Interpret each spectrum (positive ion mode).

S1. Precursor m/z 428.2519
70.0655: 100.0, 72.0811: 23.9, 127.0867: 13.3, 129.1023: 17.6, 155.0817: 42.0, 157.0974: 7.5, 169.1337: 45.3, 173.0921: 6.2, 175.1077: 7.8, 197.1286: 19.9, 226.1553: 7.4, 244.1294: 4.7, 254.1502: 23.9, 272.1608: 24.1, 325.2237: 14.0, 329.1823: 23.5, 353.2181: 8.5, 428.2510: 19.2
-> Tentative composition C19H34N5O6+. The call may need more than this one scan. Retention time: 2.1 min.
Peak assignments: 428.2510 C19H34N5O6+ (precursor) | 353.2181 C17H29N4O4+ | 329.1823 C14H25N4O5+ | 325.2237 C16H29N4O3+ | 272.1608 C12H22N3O4+ | 254.1502 C12H20N3O3+ | 244.1294 C10H18N3O4+ | 226.1553 C11H20N3O2+ | 197.1286 C10H17N2O2+ | 175.1077 C7H15N2O3+ | 173.0921 C7H13N2O3+ | 169.1337 C9H17N2O+ | 157.0974 C7H13N2O2+ | 155.0817 C7H11N2O2+ | 129.1023 C6H13N2O+ | 127.0867 C6H11N2O+ | 72.0811 C4H10N+ | 70.0655 C4H8N+
Structure candidates for C19H33N5O6 [M+H]+, most likely first: CC(C)C(N)C(=O)N1CCCC1C(=O)NCC(=O)NC(C(=O)NCC(=O)O)C(C)C 34% | something else 66%

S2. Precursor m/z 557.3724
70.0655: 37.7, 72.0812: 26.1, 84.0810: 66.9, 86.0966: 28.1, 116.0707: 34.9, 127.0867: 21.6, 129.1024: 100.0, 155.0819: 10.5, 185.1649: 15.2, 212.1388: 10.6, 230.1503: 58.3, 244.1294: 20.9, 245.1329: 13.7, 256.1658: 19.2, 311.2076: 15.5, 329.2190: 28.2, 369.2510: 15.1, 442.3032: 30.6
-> Fragments with one fitting formula: 155.0819 C7H11N2O2+, 129.1024 C6H13N2O+, 127.0867 C6H11N2O+, 116.0707 C5H10NO2+, 86.0966 C5H12N+, 84.0810 C5H10N+, 72.0812 C4H10N+, 70.0655 C4H8N+. Retention time: 2.1 min.

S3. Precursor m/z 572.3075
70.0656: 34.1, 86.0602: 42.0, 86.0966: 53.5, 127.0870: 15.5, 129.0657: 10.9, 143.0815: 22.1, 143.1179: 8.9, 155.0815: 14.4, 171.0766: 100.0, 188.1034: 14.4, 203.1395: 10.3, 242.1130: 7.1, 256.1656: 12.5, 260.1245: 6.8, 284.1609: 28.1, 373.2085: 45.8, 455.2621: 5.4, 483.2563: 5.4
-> Tentative composition C24H42N7O9+. Another ion of the same compound would help confirm this. Retention time: 2.1 min.
Peak assignments: 483.2563 C21H35N6O7+ | 455.2621 C20H35N6O6+ | 373.2085 C16H29N4O6+ | 256.1656 C12H22N3O3+ | 242.1130 C10H16N3O4+ | 203.1395 C9H19N2O3+ | 188.1034 C7H14N3O3+ | 171.0766 C7H11N2O3+ | 155.0815 C7H11N2O2+ | 143.1179 C7H15N2O+ | 143.0815 C6H11N2O2+ | 129.0657 C5H9N2O2+ | 127.0870 C6H11N2O+ | 86.0966 C5H12N+ | 86.0602 C4H8NO+ | 70.0656 C4H8N+

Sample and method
Acquired on: Q Exactive
Sample metadata: extract: C18 SPE, methanol-water (1:1); method: C18 reverse phase, positive mode, Q Exactive; time: 72 h; medium: PSB; treatment: no food extract (control); run type: medium control
Dataset: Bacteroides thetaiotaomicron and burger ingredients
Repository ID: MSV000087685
